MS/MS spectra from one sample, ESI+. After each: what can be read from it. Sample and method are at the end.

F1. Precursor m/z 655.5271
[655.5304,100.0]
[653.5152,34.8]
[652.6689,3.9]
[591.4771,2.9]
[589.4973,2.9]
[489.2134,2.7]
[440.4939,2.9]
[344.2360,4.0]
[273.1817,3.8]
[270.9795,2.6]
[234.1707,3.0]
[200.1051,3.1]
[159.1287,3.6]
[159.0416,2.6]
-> Tentative composition C40H72NaO5+. This scan alone may not settle the call. Retention 870 s.

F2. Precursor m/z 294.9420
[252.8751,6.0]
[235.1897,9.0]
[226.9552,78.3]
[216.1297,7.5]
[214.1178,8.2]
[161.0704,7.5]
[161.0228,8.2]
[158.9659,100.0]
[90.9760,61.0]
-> Likely salt cluster ion: C4O4F6Na3+. Estimated probability 0.97. Retention 874 s.

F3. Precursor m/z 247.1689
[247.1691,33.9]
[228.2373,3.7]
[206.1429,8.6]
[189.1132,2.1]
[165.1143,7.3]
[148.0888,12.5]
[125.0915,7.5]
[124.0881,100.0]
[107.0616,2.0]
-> Tentative composition C12H19N6+. This scan alone may not settle the call. Estimated probability 0.87. Retention 877 s.
Peak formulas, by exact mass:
- m/z 124.0881 C6H10N3+
- m/z 148.0888 C8H10N3+ (loss of C4H9N3)
- m/z 165.1143 C8H13N4+ (loss of C4H6N2)
- m/z 206.1429 C10H16N5+ (loss of C2H3N)
- m/z 247.1691 precursor

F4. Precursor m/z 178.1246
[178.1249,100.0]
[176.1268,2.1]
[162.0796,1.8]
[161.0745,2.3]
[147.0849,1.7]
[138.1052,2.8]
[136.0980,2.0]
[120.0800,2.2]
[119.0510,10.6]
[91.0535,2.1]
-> Composition C11H16NO+; not identified further. This scan alone may not settle the call. Estimated probability 0.94. Retention 877 s.
Peak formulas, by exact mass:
- m/z 91.0535 C7H7+ (loss of C4H9NO)
- m/z 119.0510 C8H7O+ (loss of C3H9N)
- m/z 120.0800 C8H10N+ (loss of C3H6O)
- m/z 178.1249 precursor
Ranked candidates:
- (2-formylphenyl)methyl-trimethylazanium, C[N+](C)(C)Cc1ccccc1C=O as [M]+: 16%
- trimethyl-(4-methylbenzoyl)azanium, Cc1ccc(C(=O)[N+](C)(C)C)cc1 as [M]+: 12%
- 3-methyl-N-propylbenzamide, CCCNC(=O)c1cccc(C)c1 as [M+H]+: 3%
- none of these: 69%

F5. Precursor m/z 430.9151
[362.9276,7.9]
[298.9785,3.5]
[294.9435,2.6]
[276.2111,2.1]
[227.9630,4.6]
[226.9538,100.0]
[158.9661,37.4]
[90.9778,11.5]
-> Reads as inorganic or metal-containing ion. Estimated probability 0.80. Retention 878 s.

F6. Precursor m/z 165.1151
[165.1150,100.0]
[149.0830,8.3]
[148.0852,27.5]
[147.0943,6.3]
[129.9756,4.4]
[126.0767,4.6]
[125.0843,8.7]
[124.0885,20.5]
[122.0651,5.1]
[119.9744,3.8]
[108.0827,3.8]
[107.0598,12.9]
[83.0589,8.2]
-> Composition C8H13N4+; not identified further. Estimated probability 1.00. Retention 878 s.
Peak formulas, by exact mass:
- m/z 83.0589 C4H7N2+ (loss of C4H6N2)
- m/z 107.0598 C6H7N2+ (loss of C2H6N2)
- m/z 108.0827 C7H10N+ (loss of CH3N3)
- m/z 124.0885 C6H10N3+ (loss of C2H3N)
- m/z 125.0843 C5H9N4+ (loss of C3H4)
- m/z 149.0830 C7H9N4+ (loss of CH4)
- m/z 165.1150 precursor

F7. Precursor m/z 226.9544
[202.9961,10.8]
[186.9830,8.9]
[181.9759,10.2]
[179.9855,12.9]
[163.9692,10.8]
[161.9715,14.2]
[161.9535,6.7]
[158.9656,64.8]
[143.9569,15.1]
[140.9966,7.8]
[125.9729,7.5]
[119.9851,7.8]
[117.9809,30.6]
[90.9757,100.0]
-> Reads as inorganic or metal-containing ion. This scan alone may not settle the call. Estimated probability 0.77. Retention 879 s.

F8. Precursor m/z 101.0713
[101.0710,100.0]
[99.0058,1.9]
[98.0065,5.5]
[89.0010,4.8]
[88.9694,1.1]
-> Composition C4H9N2O+; not identified further. This scan alone may not settle the call. Retention 880 s.

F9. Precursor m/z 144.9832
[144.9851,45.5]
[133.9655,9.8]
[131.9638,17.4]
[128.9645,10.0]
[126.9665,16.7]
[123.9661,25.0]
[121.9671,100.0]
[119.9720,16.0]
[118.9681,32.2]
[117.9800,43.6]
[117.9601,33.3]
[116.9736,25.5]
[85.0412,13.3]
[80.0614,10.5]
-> Reads as inorganic or metal-containing ion. This scan alone may not settle the call. Estimated probability 0.78. Retention 881 s.

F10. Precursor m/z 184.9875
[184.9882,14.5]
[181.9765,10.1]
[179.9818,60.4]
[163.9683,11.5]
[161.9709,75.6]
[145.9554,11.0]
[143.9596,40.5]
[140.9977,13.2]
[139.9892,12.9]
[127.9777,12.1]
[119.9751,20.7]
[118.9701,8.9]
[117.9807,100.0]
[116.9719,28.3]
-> Reads as inorganic or metal-containing ion. Estimated probability 0.80. Retention 882 s.

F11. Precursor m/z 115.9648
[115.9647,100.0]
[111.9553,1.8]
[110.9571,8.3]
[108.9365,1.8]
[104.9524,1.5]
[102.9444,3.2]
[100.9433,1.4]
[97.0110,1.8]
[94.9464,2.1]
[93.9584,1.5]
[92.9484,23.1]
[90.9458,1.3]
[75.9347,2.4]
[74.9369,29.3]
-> Reads as inorganic or metal-containing ion. Estimated probability 0.80. Retention 882 s.

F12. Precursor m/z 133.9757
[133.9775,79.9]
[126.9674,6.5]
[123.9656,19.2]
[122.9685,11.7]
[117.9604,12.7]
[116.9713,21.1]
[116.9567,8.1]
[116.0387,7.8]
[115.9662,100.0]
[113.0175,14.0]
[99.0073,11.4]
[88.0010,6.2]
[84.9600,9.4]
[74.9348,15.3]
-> Reads as inorganic or metal-containing ion. Estimated probability 0.80. Retention 882 s.

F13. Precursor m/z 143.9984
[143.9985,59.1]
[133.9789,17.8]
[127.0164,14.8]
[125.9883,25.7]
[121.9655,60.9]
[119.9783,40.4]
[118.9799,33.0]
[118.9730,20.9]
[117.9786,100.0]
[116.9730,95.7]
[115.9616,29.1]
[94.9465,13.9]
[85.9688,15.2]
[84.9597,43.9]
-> Reads as inorganic or metal-containing ion. This scan alone may not settle the call. Estimated probability 0.78. Retention 884 s.

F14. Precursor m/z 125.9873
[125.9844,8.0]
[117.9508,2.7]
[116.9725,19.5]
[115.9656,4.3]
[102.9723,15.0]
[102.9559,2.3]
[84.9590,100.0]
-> Reads as inorganic or metal-containing ion. Estimated probability 0.80. Retention 885 s.

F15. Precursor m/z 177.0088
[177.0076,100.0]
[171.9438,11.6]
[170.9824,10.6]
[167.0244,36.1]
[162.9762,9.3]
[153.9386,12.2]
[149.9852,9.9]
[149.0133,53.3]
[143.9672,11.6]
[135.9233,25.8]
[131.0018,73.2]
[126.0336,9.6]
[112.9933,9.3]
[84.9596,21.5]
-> Reads as metal adduct ion. This scan alone may not settle the call. Estimated probability 0.95. Retention 887 s.

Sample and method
Source: Mus musculus
MS platform: maXis
Study design: Fecal metabolomics of mice on high-fat or normal chow diet across NAFLD, NASH and HCC models, including knockouts of immune genes (Iga, Cd8a, Rag1) and antibiotic treatment. The design compares immune-deficient mice with wild-type controls and diets.
Genotype: Cd8a knockout
Time: 11 months
Method: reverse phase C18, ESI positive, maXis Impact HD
Strain: C57Bl/6
Treatment: high-fat diet
Health: obese, CD8KO
Material: feces
Antibiotics: none
Extract: ethanol-water (9:1)
Title: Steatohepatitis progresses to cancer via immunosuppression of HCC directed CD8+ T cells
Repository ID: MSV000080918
